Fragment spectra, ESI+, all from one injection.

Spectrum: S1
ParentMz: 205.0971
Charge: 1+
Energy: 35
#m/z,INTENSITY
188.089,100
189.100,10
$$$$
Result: Ion formula probably C11H13N2O2+. This scan alone may not settle the call. Much of the strong signal is not assigned to this ion. tR 17.2 min.

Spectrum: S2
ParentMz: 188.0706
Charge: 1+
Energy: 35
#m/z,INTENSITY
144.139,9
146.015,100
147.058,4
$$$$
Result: Ion formula probably C11H10NO2+. This ion alone may not settle the call. Much of the strong signal is not assigned to this ion. tR 17.2 min.

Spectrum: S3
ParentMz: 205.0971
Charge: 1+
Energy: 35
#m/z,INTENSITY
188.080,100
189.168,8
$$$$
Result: Ion formula probably C11H13N2O2+. This scan alone may not settle the call. Much of the strong signal is not assigned to this ion. tR 17.2 min.

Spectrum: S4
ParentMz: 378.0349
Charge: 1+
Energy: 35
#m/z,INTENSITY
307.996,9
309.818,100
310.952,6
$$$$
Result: Reads as inorganic or metal-containing ion. This scan alone may not settle the call. tR 17.0 min.

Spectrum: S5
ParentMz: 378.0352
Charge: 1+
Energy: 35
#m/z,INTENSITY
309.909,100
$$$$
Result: Reads as inorganic or metal-containing ion. This scan alone may not settle the call. tR 17.3 min.

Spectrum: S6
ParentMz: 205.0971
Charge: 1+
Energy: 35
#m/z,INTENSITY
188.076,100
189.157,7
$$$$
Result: Ion formula C11H13N2O2+; adduct and structure open. This scan alone may not settle the call. Much of the strong signal is not assigned to this ion. tR 17.3 min.

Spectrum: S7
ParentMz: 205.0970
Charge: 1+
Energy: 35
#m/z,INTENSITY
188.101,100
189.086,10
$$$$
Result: Ion formula C11H13N2O2+; adduct and structure open. This scan alone may not settle the call. Much of the strong signal is not assigned to this ion. tR 17.3 min.

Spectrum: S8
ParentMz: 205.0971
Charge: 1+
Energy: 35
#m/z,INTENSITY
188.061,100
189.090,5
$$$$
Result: Ion formula probably C11H13N2O2+. This ion alone may not settle the call. Much of the strong signal is not assigned to this ion. tR 17.2 min.

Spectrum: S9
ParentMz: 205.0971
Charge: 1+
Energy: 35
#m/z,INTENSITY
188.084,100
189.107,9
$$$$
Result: Ion formula probably C11H13N2O2+. This scan alone may not settle the call. Much of the strong signal is not assigned to this ion. tR 17.2 min.

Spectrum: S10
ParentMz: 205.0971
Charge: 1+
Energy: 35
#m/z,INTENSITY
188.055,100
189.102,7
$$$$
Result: Ion formula probably C11H13N2O2+. This ion alone may not settle the call. Much of the strong signal is not assigned to this ion. tR 17.2 min.

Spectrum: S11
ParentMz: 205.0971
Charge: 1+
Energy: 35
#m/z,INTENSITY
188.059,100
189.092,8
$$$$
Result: Ion formula probably C11H13N2O2+. tR 17.2 min.

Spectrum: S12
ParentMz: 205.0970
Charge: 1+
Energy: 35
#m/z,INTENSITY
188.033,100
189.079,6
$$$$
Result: Ion formula C11H13N2O2+; adduct and structure open. This scan alone may not settle the call. Much of the strong signal is not assigned to this ion. tR 17.3 min.

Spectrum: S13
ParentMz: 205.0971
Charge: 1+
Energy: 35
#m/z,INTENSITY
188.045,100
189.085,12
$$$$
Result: Ion formula C11H13N2O2+; adduct and structure open. This scan alone may not settle the call. Much of the strong signal is not assigned to this ion. tR 17.3 min.

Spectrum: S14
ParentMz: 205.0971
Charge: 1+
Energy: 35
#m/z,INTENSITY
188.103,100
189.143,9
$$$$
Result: Ion formula probably C11H13N2O2+. This scan alone may not settle the call. Much of the strong signal is not assigned to this ion. tR 17.3 min.

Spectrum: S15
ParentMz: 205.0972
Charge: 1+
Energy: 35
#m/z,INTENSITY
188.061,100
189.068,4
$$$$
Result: Ion formula C11H13N2O2+; adduct and structure open. This scan alone may not settle the call. Much of the strong signal is not assigned to this ion. tR 17.1 min.

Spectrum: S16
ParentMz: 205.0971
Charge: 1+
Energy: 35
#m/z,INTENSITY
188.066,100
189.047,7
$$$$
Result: Ion formula C11H13N2O2+; adduct and structure open. This scan alone may not settle the call. Much of the strong signal is not assigned to this ion. tR 17.3 min.

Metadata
Listed for the study as a whole: Jatropha curcas, blank sample
Acquired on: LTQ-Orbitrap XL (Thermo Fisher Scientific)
Sample metadata: isolate: KDRI2022_SE15_JC0001; tissue: fruit; dev stage: stage 1 (female flower-buds)
Data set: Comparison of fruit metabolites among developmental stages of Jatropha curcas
